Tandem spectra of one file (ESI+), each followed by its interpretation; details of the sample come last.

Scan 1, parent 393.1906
strong (>30%): 119.0860 [C9H11+] 133.1014 [C10H13+] 145.1012 [C11H13+] 157.1012 [C12H13+] 161.0958 [C11H13O+] 173.0967 [C12H13O+] 241.1227 [C16H17O2+] 255.1387 [C17H19O2+] 269.1542 [C18H21O2+] 297.1487 [C19H21O3+] 315.1589 329.1752 [C20H25O4+] 343.1537 357.1689 358.1721 375.1790 376.1828 393.1923 [C21H29O7+ precursor]
Assignment: Ion formula probably C21H29O7+. It comes off at 7.7 min.
Possible structures for C21H28O7 [M+H]+ (probability): COC(=O)C12CCCC3(C(O)OC1)C1CC4(O)OC(=O)C=C4C(C)C1CCC23: 0.12; Nothospondin, COC1=C(C)C2CC(=O)OC3CC4C(C)C(O)C(O)C(=O)C4(C)C(C1=O)C32C: 0.05; something else: 0.83

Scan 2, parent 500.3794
strong (>30%): 117.0913 [C6H13O2+] 175.1330 [C9H19O3+]
medium (5-30%): 115.0757 [C6H11O2+] 233.1749 [C12H25O4+] 465.2190 483.3528 [C24H51O9+]
weak (<5%): 81.0708 [C6H9+] 95.0501 [C6H7O+] 97.0658 [C6H9O+] 99.0813 [C6H11O+] 121.1022 133.1019 135.0813 [C9H11O+] 159.1179 161.0968 [C11H13O+] 173.0974 447.2015 483.1926
Assignment: [M+NH4]+ of C24H50O9, probably PPG (8), CC(O)COC(C)COC(C)COC(C)COC(C)COC(C)COC(C)COC(C)CO. Class: Organooxygen compounds. It comes off at 7.8 min.
Possible structures for C24H50O9 [M+NH4]+ (probability): PPG (8), CC(O)COC(C)COC(C)COC(C)COC(C)COC(C)COC(C)COC(C)CO: 0.73; OCCCOCCCOCCCOCCCOCCCOCCCOCCCOCCCO: 0.05; CC(O)COC(C)COC(C)COC(C)COCC(C)OCC(C)OCC(C)OCC(C)O: 0.04; something else: 0.18

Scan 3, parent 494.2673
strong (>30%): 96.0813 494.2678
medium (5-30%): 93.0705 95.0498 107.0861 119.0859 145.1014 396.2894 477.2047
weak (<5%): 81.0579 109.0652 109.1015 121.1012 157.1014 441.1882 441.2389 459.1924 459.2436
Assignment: Candidate ion formulas, none certain: C26H41NO6P+, score 0.56. Top candidate: [M+H]+ of C26H40NO6P. Under C26H41NO6P+: fragment formulas: 157.1014 C12H13+, 145.1014 C11H13+, 121.1012 C9H13+, 119.0859 C9H11+, 109.1015 C8H13+, 109.0652 C7H9O+, 107.0861 C8H11+, 96.0813 C6H10N+, 95.0498 C6H7O+, 93.0705 C7H9+. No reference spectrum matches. It comes off at 7.8 min.

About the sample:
Source given for the study: environmental samples
Acquired on: Q Exactive
Preparation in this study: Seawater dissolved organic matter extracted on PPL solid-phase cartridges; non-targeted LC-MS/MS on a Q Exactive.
Extract: PPL solid-phase extraction
Setting: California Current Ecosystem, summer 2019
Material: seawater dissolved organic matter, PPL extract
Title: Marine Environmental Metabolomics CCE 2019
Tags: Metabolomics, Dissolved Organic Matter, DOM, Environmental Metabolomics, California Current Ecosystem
